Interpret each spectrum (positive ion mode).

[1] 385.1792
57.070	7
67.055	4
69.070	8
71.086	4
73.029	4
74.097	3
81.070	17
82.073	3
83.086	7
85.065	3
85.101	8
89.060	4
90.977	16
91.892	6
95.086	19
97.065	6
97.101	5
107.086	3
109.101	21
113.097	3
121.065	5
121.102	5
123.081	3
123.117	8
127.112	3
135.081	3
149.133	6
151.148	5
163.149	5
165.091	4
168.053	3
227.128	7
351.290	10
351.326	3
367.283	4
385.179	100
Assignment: Best ion formula, uncertain: C21H30KO4+. RT 373 s.
Annotated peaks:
  57.070 C4H9+
  67.055 C5H7+
  69.070 C5H9+
  71.086 C5H11+
  73.029 C3H5O2+
  81.070 C6H9+
  83.086 C6H11+
  85.065 C5H9O+
  85.101 C6H13+
  95.086 C7H11+
  97.065 C6H9O+
  97.101 C7H13+
  107.086 C8H11+
  109.101 C8H13+
  113.097 C7H13O+
  121.065 C8H9O+
  121.102 C9H13+
  123.117 C9H15+
  127.112 C8H15O+
  135.081 C9H11O+
  149.133 C11H17+
  151.148 C11H19+
  163.149 C12H19+
  165.091 C10H13O2+
  227.128 C12H19O4+
  385.179 C21H30KO4+ precursor

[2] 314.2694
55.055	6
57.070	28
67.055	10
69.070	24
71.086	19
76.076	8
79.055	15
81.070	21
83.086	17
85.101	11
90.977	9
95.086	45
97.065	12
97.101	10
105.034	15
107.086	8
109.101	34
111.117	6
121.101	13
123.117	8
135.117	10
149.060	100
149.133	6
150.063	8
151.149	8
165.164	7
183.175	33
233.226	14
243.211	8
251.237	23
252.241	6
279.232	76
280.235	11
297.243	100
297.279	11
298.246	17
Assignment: Composition C18H36NO3+; not identified further. RT 376 s.
Annotated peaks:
  55.055 C4H7+
  57.070 C4H9+
  67.055 C5H7+
  69.070 C5H9+
  71.086 C5H11+
  79.055 C6H7+
  81.070 C6H9+
  83.086 C6H11+
  85.101 C6H13+
  95.086 C7H11+
  97.065 C6H9O+
  97.101 C7H13+
  105.034 C7H5O+
  107.086 C8H11+
  109.101 C8H13+
  111.117 C8H15+
  121.101 C9H13+
  123.117 C9H15+
  135.117 C10H15+
  149.133 C11H17+
  151.149 C11H19+
  165.164 C12H21+
  183.175 C12H23O+
  233.226 C17H29+ (CH7NO3 lost)
  243.211 C18H27+ (H9NO3 lost)
  251.237 C17H31O+ (CH5NO2 lost)
  279.232 C18H31O2+ (H2O + NH3 lost)
  297.243 C18H33O3+ (NH3 lost)

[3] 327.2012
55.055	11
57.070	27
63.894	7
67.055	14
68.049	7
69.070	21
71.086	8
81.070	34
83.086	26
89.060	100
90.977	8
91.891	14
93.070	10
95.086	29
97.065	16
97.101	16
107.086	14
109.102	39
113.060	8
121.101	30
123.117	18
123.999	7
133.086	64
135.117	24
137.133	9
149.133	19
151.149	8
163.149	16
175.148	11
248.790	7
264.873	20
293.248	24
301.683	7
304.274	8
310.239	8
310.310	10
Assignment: Tentatively heptaethylene glycol, OCCOCCOCCOCCOCCOCCOCCO (C14H30O8, [M+H]+). RT 376 s.
Possible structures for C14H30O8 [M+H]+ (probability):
  heptaethylene glycol, OCCOCCOCCOCCOCCOCCOCCO (0.56)
  not listed (0.44)
Annotated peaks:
  55.055 C4H7+
  57.070 C4H9+
  67.055 C5H7+
  69.070 C5H9+
  71.086 C5H11+
  81.070 C6H9+
  83.086 C6H11+
  89.060 C4H9O2+
  93.070 C7H9+
  95.086 C7H11+
  97.065 C6H9O+
  97.101 C7H13+
  107.086 C8H11+
  109.102 C8H13+
  113.060 C6H9O2+
  121.101 C9H13+
  123.117 C9H15+
  133.086 C6H13O3+
  135.117 C10H15+
  137.133 C10H17+
  149.133 C11H17+
  151.149 C11H19+
  163.149 C12H19+
  175.148 C13H19+

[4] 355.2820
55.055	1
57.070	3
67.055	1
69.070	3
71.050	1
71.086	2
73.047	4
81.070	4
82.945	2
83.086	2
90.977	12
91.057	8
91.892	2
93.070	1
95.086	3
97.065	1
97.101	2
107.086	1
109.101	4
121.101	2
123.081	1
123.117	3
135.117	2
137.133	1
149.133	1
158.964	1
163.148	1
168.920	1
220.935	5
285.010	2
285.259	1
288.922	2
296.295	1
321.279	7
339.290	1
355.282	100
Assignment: Best ion formula, uncertain: C19H40NaO4+. Another ion of the same compound would help confirm this. RT 382 s.

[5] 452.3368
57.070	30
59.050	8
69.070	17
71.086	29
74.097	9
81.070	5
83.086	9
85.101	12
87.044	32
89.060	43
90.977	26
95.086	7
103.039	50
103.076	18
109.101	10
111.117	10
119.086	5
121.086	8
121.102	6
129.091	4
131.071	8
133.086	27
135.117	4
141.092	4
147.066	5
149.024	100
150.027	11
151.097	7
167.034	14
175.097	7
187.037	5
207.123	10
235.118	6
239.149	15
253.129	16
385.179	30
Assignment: Ion C26H46NO5+, likely [M+NH4]+ of C26H42O5; structure open. This scan alone may not settle the call. RT 382 s.
Annotated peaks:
  57.070 C4H9+
  59.050 C3H7O+
  69.070 C5H9+
  71.086 C5H11+
  81.070 C6H9+
  83.086 C6H11+
  85.101 C6H13+
  87.044 C4H7O2+
  95.086 C7H11+
  103.039 C4H7O3+
  103.076 C5H11O2+
  109.101 C8H13+
  111.117 C8H15+
  119.086 C9H11+
  121.086 C5H13O3+
  121.102 C9H13+
  129.091 C7H13O2+
  131.071 C6H11O3+
  135.117 C10H15+
  147.066 C6H11O4+
  149.024 C8H5O3+
  151.097 C6H15O4+
  167.034 C8H7O4+
  175.097 C8H15O4+
  207.123 C9H19O5+

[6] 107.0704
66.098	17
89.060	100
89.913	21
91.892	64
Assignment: Ion C4H11O3+, likely [M+H]+ of C4H10O3; structure open. RT 383 s.

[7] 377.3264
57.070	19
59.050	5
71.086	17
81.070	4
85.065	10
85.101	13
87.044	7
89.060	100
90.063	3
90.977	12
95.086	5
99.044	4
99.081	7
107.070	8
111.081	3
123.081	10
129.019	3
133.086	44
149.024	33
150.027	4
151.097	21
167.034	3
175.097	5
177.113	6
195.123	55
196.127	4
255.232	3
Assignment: Tentatively 2-[2-[2-(2-tridecoxyethoxy)ethoxy]ethoxy]ethanol, CCCCCCCCCCCCCOCCOCCOCCOCCO or a related isomer (C21H44O5, [M+H]+). Class: Organooxygen compounds. RT 384 s.
Possible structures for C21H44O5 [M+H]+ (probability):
  2-[2-[2-(2-tridecoxyethoxy)ethoxy]ethoxy]ethanol, CCCCCCCCCCCCCOCCOCCOCCOCCO (0.57)
  not listed (0.43)
Annotated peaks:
  57.070 C4H9+
  59.050 C3H7O+
  71.086 C5H11+
  81.070 C6H9+
  85.065 C5H9O+
  85.101 C6H13+
  87.044 C4H7O2+
  95.086 C7H11+
  99.081 C6H11O+
  107.070 C4H11O3+
  151.097 C6H15O4+
  175.097 C8H15O4+
  195.123 C8H19O5+

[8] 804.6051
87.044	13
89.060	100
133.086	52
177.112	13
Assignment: By mass alone: 133.086 C6H13O3+, 89.060 C4H9O2+, 87.044 C4H7O2+. Possible markers: 133.086 (polyethylene glycol unit), 89.060 (polyethylene glycol unit). RT 385 s.

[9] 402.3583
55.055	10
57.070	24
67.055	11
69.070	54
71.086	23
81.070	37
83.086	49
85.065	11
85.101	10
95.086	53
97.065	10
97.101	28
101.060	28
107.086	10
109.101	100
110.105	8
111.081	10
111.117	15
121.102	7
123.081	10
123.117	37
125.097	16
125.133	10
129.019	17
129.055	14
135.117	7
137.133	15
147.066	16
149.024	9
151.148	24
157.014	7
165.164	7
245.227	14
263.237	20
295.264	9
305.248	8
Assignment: Ion C23H48NO4+, likely [M+NH4]+ of C23H44O4; structure open. RT 386 s.
Annotated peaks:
  55.055 C4H7+
  57.070 C4H9+
  67.055 C5H7+
  69.070 C5H9+
  71.086 C5H11+
  81.070 C6H9+
  83.086 C6H11+
  85.065 C5H9O+
  85.101 C6H13+
  95.086 C7H11+
  97.065 C6H9O+
  97.101 C7H13+
  101.060 C5H9O2+
  107.086 C8H11+
  109.101 C8H13+
  111.081 C7H11O+
  111.117 C8H15+
  121.102 C9H13+
  123.117 C9H15+
  125.097 C8H13O+
  125.133 C9H17+
  129.055 C6H9O3+
  135.117 C10H15+
  137.133 C10H17+
  147.066 C6H11O4+
  151.148 C11H19+
  165.164 C12H21+

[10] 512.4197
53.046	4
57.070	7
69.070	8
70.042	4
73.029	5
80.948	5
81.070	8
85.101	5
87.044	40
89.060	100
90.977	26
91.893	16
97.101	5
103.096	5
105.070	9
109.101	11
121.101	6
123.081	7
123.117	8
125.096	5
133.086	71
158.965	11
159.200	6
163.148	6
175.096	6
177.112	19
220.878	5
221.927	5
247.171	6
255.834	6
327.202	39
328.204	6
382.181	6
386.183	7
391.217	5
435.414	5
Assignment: By mass alone: 163.148 C12H19+, 133.086 C6H13O3+, 123.117 C9H15+, 121.101 C9H13+, 109.101 C8H13+, 105.070 C8H9+, 97.101 C7H13+, 89.060 C4H9O2+, 87.044 C4H7O2+, 85.101 C6H13+, 81.070 C6H9+, 69.070 C5H9+, 57.070 C4H9+. Possible markers: 133.086 (polyethylene glycol unit), 89.060 (polyethylene glycol unit). RT 387 s.

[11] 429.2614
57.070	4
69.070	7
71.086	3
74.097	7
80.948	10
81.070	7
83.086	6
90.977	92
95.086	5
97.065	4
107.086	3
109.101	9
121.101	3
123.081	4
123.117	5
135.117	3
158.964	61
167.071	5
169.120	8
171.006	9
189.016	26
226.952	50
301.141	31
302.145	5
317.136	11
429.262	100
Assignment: Ion C24H38NaO5+, likely [M+Na]+ of C24H38O5; structure open. Some main peaks are unassigned, so the spectrum may be mixed. RT 390 s.

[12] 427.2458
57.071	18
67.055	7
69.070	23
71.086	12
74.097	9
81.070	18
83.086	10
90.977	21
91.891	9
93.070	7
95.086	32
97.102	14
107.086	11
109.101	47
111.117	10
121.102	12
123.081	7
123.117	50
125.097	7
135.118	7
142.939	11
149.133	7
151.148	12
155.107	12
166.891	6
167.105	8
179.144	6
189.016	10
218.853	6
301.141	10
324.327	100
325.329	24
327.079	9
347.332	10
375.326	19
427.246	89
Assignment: By mass alone: 155.107 C9H15O2+, 151.148 C11H19+, 149.133 C11H17+, 135.118 C10H15+, 125.097 C8H13O+, 123.117 C9H15+, 121.102 C9H13+, 111.117 C8H15+, 109.101 C8H13+, 107.086 C8H11+, 97.102 C7H13+, 95.086 C7H11+, 93.070 C7H9+, 83.086 C6H11+, 81.070 C6H9+, 74.097 C4H12N+, 71.086 C5H11+, 69.070 C5H9+, 67.055 C5H7+, 57.071 C4H9+. RT 393 s.

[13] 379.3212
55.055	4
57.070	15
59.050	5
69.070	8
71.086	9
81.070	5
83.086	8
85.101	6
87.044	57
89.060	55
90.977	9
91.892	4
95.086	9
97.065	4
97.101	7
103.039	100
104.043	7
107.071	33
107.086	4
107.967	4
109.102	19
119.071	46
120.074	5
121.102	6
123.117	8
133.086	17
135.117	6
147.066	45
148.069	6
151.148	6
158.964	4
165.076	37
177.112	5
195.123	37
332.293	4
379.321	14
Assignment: Best ion formula, uncertain: C24H43O3+. RT 395 s.
Annotated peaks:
  55.055 C4H7+
  57.070 C4H9+
  59.050 C3H7O+
  69.070 C5H9+
  71.086 C5H11+
  81.070 C6H9+
  83.086 C6H11+
  85.101 C6H13+
  87.044 C4H7O2+
  95.086 C7H11+
  97.101 C7H13+
  103.039 C4H7O3+
  107.071 C4H11O3+
  107.086 C8H11+
  109.102 C8H13+
  119.071 C5H11O3+
  121.102 C9H13+
  123.117 C9H15+
  135.117 C10H15+
  151.148 C11H19+
  379.321 C24H43O3+ precursor

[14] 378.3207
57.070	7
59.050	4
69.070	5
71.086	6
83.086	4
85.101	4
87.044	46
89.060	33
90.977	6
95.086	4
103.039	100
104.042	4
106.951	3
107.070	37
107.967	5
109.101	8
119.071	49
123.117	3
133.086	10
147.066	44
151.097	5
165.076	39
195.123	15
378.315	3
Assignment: By mass alone: 165.076 C6H13O5+, 147.066 C6H11O4+, 133.086 C6H13O3+, 119.071 C5H11O3+, 109.101 C8H13+, 107.070 C4H11O3+, 103.039 C4H7O3+, 89.060 C4H9O2+, 87.044 C4H7O2+, 71.086 C5H11+, 57.070 C4H9+. Possible markers: 89.060 (polyethylene glycol unit). Tentative formulas, best first: C20H44NO5+ (score 0.38, explains 92%). RT 396 s.

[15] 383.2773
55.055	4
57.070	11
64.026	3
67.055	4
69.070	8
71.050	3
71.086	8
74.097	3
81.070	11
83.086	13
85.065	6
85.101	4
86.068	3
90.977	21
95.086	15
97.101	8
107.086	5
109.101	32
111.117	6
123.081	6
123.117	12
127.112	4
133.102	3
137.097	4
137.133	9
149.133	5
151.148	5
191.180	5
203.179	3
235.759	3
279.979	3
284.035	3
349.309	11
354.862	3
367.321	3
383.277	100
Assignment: By mass alone: 151.148 C11H19+, 149.133 C11H17+, 137.133 C10H17+, 137.097 C9H13O+, 133.102 C10H13+, 127.112 C8H15O+, 123.117 C9H15+, 111.117 C8H15+, 109.101 C8H13+, 107.086 C8H11+, 97.101 C7H13+, 95.086 C7H11+, 85.101 C6H13+, 85.065 C5H9O+, 83.086 C6H11+, 81.070 C6H9+, 74.097 C4H12N+, 71.086 C5H11+, 71.050 C4H7O+, 69.070 C5H9+, 67.055 C5H7+, 57.070 C4H9+, 55.055 C4H7+. RT 396 s.

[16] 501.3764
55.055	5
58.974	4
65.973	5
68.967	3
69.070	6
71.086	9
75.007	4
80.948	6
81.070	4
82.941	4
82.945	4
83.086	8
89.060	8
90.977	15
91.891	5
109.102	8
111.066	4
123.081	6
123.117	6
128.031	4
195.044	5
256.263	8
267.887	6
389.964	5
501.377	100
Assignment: Best ion formula, uncertain: C26H54NaO7+. Another ion of the same compound would help confirm this. RT 397 s.

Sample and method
MS platform: Q Exactive
Study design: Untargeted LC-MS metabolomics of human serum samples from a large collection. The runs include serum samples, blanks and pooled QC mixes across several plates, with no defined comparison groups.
Run type: blank
Dataset: U19 T1000 Serum Untargeted Metabolomics
Tags: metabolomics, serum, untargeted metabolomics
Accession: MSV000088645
